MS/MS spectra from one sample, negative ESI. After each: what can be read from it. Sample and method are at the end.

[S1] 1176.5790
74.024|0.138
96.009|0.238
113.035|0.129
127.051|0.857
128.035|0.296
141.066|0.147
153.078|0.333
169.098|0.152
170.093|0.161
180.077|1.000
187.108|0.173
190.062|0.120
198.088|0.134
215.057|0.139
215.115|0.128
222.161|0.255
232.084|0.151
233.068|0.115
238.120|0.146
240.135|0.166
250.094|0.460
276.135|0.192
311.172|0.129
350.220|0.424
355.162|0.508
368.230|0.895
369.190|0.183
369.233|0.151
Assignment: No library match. No confident formula. Small ions: 170.093 C7H12N3O2-, 169.098 C8H13N2O2-, 153.078 C6H9N4O-, 141.066 C6H9N2O2-, 128.035 C5H6NO3-, 127.051 C5H7N2O2-, 113.035 C4H5N2O2-, 96.009 C4H2NO2-, 74.024 C2H4NO2-. Collision energy 50.

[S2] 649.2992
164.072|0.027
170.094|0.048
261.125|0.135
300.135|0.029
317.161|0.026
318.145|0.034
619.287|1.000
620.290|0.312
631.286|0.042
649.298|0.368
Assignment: Tentatively O=C(CNC(=O)C1CCCN1)NC(Cc1ccccc1)C(=O)NC(CO)C(=O)N1CCCC1C(=O)NC(Cc1ccccc1)C(=O)O or a related isomer (C33H42N6O8, [M-H]-). Class: Polypeptides. Collision energy 25.
Chance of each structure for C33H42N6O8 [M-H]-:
O=C(CNC(=O)C1CCCN1)NC(Cc1ccccc1)C(=O)NC(CO)C(=O)N1CCCC1C(=O)NC(Cc1ccccc1)C(=O)O 39%
other 61%
Annotated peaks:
170.094: C7H12N3O2-
261.125: C14H17N2O3-
619.287: C32H39N6O7- (CH2O lost)
631.286: C33H39N6O7- (H2O lost)
649.298: precursor

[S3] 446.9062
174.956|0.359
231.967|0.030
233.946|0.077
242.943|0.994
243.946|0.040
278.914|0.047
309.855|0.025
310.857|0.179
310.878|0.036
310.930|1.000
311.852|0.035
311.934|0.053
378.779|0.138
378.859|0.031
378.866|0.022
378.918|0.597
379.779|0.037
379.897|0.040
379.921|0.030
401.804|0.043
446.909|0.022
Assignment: Reads as inorganic or metal-containing ion. Collision energy 10.

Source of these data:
Study organism: Homo sapiens
Dataset: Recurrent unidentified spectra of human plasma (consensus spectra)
